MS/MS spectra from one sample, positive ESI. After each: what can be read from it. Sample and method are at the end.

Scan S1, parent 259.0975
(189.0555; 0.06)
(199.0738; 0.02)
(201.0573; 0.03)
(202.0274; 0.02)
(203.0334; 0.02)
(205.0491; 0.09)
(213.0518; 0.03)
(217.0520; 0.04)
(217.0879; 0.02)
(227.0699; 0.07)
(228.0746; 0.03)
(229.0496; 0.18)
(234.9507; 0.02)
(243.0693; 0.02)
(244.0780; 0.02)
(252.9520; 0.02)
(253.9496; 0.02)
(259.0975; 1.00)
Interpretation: C15H15O4+; most likely C15H14O4 as [M+H]+. No structure assigned. tR 0.3 min.
Peak formulas, by exact mass: 259.0975 C15H15O4+ (precursor) | 229.0496 C13H9O4+ loss of C2H6 | 227.0699 C14H11O3+ loss of CH4O | 205.0491 C11H9O4+ loss of C4H6 | 203.0334 C11H7O4+ loss of C4H8 | 199.0738 C13H11O2+ loss of C2H4O2 | 189.0555 C11H9O3+ loss of C4H6O
Candidates for C15H14O4 [M+H]+, with the chance of each: 24% Xanthoxyletin, COc1c2c(cc3oc(=O)ccc13)OC(C)(C)C=C2 | 7% 5-Methoxyseselin, COc1cc2c(c3oc(=O)ccc13)C=CC(C)(C)O2 | 69% none of these

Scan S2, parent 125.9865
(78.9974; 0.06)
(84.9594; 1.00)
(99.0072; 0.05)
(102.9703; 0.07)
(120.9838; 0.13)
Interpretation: Reads as inorganic or metal-containing ion. tR 0.3 min.

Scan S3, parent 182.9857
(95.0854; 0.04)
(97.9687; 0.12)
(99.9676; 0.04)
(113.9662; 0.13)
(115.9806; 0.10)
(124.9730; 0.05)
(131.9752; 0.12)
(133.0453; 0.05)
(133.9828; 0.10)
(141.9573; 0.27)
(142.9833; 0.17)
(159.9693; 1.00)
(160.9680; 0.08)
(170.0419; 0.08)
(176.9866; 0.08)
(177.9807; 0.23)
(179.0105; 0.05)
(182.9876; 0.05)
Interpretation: Reads as inorganic or metal-containing ion. tR 0.4 min.

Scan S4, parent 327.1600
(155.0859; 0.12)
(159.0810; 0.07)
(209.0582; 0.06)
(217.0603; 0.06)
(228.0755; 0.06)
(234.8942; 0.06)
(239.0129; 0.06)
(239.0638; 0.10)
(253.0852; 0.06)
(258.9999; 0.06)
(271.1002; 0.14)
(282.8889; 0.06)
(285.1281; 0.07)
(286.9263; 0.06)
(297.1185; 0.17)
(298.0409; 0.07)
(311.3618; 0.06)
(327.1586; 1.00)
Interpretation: Best ion formula, uncertain: C20H23O4+. tR 0.4 min.

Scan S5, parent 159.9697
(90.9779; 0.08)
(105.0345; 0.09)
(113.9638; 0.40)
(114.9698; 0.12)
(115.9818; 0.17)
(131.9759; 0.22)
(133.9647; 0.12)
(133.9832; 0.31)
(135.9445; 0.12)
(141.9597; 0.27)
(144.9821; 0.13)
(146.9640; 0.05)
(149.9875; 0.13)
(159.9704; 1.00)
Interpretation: Neutral losses: H2O to 141.9597, CH2O2 to 113.9638. tR 0.4 min.

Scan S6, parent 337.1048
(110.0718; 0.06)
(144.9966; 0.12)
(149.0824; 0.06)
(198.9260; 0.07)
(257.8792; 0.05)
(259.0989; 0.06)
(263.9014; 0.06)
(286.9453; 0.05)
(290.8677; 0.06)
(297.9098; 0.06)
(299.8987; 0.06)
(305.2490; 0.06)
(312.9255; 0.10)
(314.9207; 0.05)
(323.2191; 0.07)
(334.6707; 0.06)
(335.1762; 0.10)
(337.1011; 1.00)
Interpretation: Best ion formula, uncertain: C18H18NaO5+. Another ion of the same compound would help confirm this. tR 0.4 min.

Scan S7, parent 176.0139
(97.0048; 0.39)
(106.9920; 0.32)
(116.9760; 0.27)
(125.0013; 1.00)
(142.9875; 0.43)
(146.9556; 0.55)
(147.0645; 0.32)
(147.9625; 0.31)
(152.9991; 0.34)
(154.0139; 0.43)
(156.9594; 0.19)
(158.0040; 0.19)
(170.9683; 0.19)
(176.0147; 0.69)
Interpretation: Neutral losses: H2O to 158.0040. tR 0.6 min.

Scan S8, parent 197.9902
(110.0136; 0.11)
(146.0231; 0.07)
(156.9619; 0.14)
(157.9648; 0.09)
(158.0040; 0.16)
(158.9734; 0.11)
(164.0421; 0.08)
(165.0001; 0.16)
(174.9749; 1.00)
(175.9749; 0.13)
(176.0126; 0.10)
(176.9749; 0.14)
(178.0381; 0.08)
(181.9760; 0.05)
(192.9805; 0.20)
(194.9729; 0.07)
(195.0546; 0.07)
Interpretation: Reads as inorganic or metal-containing ion. A better scan would help confirm this. tR 0.6 min.

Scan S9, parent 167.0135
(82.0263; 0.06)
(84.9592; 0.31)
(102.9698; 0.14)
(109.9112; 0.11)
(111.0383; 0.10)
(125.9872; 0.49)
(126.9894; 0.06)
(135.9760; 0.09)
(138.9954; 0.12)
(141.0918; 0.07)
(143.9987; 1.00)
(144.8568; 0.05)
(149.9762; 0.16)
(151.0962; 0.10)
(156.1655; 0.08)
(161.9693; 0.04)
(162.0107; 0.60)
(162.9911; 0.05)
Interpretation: Reads as calcium adduct ion (CaC5H7N2O2+). tR 0.6 min.

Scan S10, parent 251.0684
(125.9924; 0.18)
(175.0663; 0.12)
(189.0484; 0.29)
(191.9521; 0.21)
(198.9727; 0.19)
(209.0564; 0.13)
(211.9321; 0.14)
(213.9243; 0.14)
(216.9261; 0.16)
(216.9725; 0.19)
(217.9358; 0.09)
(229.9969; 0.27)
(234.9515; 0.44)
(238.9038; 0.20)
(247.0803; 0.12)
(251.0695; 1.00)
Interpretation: Composition C14H12NaO3+; not identified further. Another ion of the same compound would help confirm this. Much of the strong signal is not assigned to this ion. tR 0.8 min.

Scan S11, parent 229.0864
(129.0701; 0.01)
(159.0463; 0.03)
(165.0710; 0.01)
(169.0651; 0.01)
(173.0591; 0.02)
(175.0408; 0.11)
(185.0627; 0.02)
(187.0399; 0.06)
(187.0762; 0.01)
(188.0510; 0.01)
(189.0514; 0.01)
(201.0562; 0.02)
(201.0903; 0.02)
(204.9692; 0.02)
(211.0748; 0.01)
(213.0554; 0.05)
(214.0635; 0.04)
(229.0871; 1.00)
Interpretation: C14H13O3+; most likely C14H12O3 as [M+H]+. No structure assigned. tR 0.8 min.
Peak formulas, by exact mass: 229.0871 C14H13O3+ (precursor) | 213.0554 C13H9O3+ loss of CH4 | 211.0748 C14H11O2+ loss of H2O | 201.0903 C13H13O2+ loss of CO | 187.0762 C12H11O2+ loss of C2H2O | 187.0399 C11H7O3+ loss of C3H6 | 173.0591 C11H9O2+ loss of C3H4O | 169.0651 C12H9O+ loss of C2H4O2 | 165.0710 C13H9+ loss of CH2O2 + H2O | 129.0701 C10H9+
Candidates for C14H12O3 [M+H]+, with the chance of each: 18% Seselin, CC1(C)C=Cc2c(ccc3ccc(=O)oc23)O1 | 11% Xanthyletin, CC1(C)C=Cc2cc3ccc(=O)oc3cc2O1 | 71% none of these

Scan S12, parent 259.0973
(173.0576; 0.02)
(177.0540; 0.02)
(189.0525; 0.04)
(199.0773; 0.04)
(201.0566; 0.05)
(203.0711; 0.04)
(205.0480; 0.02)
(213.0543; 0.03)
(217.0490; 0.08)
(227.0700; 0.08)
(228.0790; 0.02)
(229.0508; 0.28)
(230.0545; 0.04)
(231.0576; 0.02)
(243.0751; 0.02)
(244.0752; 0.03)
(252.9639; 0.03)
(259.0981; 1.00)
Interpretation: C15H15O4+; most likely C15H14O4 as [M+H]+. No structure assigned. tR 0.8 min.
Peak formulas, by exact mass: 259.0981 C15H15O4+ (precursor) | 229.0508 C13H9O4+ loss of C2H6 | 227.0700 C14H11O3+ loss of CH4O | 217.0490 C12H9O4+ loss of C3H6 | 213.0543 C13H9O3+ loss of C2H6O | 205.0480 C11H9O4+ loss of C4H6 | 203.0711 C12H11O3+ loss of C3H4O | 177.0540 C10H9O3+ loss of C5H6O
Candidates for C15H14O4 [M+H]+, with the chance of each: 24% Xanthoxyletin, COc1c2c(cc3oc(=O)ccc13)OC(C)(C)C=C2 | 7% 5-Methoxyseselin, COc1cc2c(c3oc(=O)ccc13)C=CC(C)(C)O2 | 69% none of these

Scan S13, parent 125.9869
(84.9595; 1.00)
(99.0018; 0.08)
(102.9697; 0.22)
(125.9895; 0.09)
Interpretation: Reads as calcium adduct ion (CaC3H4NO2+). A better scan would help confirm this. tR 0.9 min.

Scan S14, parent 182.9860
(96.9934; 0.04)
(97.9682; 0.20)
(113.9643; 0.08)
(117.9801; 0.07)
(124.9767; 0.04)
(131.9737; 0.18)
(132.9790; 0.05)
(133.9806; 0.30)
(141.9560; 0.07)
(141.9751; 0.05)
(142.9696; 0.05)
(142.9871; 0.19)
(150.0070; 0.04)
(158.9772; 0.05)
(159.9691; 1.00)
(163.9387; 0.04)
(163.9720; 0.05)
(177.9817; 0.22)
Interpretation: Reads as inorganic or metal-containing ion. tR 0.9 min.

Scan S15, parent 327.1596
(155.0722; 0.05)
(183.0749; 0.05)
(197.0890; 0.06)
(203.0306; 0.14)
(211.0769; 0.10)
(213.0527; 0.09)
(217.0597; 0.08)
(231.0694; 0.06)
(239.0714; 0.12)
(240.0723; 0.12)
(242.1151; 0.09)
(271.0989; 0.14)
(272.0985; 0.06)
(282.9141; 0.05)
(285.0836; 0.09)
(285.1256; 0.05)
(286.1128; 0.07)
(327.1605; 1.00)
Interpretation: Best ion formula, uncertain: C20H23O4+. tR 0.9 min.

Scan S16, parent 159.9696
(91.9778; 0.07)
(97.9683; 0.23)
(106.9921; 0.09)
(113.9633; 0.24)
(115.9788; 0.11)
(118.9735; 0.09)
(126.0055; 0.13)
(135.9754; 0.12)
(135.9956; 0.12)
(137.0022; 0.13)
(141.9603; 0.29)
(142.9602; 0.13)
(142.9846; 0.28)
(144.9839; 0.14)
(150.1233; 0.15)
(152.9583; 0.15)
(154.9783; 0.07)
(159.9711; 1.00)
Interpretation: Reads as inorganic or metal-containing ion. A better scan would help confirm this. tR 0.9 min.

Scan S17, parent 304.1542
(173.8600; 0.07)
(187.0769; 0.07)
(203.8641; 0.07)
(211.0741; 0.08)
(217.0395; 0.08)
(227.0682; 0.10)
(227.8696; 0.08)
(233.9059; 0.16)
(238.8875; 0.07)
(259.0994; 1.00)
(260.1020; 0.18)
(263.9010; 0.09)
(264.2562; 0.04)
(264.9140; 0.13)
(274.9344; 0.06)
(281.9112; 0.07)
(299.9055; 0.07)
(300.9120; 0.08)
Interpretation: Best ion formula, uncertain: C17H22NO4+. A better scan would help confirm this. Much of the strong signal is not assigned to this ion. tR 1.0 min.

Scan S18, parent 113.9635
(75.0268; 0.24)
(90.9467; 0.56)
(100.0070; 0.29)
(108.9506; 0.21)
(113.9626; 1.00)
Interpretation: Reads as iron adduct ion (FeC2H4NO+). A better scan would help confirm this. tR 1.2 min.

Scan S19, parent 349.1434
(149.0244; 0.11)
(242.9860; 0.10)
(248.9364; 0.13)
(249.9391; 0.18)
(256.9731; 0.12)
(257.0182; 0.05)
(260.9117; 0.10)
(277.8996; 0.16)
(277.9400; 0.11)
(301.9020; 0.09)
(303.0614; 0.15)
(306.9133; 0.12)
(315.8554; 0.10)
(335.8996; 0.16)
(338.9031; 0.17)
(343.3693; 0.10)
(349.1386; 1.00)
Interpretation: Best ion formula, uncertain: C20H22NaO4+. Another ion of the same compound would help confirm this. Much of the strong signal is not assigned to this ion. tR 1.3 min.

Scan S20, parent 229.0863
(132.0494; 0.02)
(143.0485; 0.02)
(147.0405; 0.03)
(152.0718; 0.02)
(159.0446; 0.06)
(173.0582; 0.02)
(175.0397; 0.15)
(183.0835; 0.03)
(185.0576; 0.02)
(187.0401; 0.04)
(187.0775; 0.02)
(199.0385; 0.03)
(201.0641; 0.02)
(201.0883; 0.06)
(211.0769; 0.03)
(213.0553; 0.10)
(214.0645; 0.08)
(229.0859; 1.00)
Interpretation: Composition C14H13O3+; not identified further. A better scan would help confirm this. tR 1.3 min.
Peak formulas, by exact mass: 229.0859 C14H13O3+ (precursor) | 213.0553 C13H9O3+ loss of CH4 | 211.0769 C14H11O2+ loss of H2O | 199.0385 C12H7O3+ loss of C2H6 | 187.0401 C11H7O3+ loss of C3H6 | 175.0397 C10H7O3+ loss of C4H6 | 173.0582 C11H9O2+ loss of C3H4O | 159.0446 C10H7O2+ loss of C4H6O | 143.0485 C10H7O+ loss of C4H6O2
Candidates for C14H12O3 [M+H]+, with the chance of each: 21% Seselin, CC1(C)C=Cc2c(ccc3ccc(=O)oc23)O1 | 10% 2-prop-1-en-2-yl-2,3-dihydrofuro[2,3-g]chromen-6-one, C=C(C)C1Cc2cc3oc(=O)ccc3cc2O1 | 4% angenomalin, C=C(C)C1Cc2c(ccc3ccc(=O)oc23)O1 | 65% none of these

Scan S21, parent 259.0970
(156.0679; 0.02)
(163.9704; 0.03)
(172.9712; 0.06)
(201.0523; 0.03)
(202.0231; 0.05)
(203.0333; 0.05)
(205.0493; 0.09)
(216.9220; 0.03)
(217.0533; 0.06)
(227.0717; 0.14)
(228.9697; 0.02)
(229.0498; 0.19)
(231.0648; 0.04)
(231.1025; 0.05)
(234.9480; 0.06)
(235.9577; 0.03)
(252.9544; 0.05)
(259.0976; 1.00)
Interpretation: Composition C15H15O4+; not identified further. tR 1.4 min.

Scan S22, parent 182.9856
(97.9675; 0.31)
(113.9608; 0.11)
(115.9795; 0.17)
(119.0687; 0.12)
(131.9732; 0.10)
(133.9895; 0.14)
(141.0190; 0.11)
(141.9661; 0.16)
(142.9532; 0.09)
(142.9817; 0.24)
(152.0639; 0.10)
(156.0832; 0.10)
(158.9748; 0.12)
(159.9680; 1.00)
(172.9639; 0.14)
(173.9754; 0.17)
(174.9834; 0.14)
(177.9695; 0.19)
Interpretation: Reads as inorganic or metal-containing ion. A better scan would help confirm this. tR 1.4 min.

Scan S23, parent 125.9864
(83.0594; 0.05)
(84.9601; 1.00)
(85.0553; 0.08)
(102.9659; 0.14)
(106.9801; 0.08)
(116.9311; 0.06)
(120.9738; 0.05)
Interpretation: Best ion formula, uncertain: C3H6Cl2N+. A better scan would help confirm this. tR 1.5 min.
Peak formulas, by exact mass: 84.9601 CH3Cl2+ loss of C2H3N

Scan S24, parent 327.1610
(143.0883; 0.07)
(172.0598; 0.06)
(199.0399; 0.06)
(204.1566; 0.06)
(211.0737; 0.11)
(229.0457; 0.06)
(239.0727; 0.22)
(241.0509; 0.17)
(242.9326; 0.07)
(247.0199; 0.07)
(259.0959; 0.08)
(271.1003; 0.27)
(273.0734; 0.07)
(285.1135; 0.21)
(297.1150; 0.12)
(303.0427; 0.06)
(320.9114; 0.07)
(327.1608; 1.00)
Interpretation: Best ion formula, uncertain: C20H23O4+. A better scan would help confirm this. tR 1.5 min.

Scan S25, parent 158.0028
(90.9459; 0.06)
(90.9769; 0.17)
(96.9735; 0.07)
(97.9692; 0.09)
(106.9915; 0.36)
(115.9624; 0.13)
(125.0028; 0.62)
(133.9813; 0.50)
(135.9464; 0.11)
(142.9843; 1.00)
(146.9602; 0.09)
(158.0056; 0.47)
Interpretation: Reads as inorganic or metal-containing ion. tR 1.7 min.

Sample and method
Species: Citrus sinensis
Acquired on: maXis 4G
Preparation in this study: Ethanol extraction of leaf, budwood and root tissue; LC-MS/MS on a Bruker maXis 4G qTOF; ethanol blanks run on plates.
Genotype: rootstock Swingle
Extract: ethanol
Setting: orchard grove
Strain: Hamlin scion
Disease rating: 5
Material: Roots
Health: Sick
Data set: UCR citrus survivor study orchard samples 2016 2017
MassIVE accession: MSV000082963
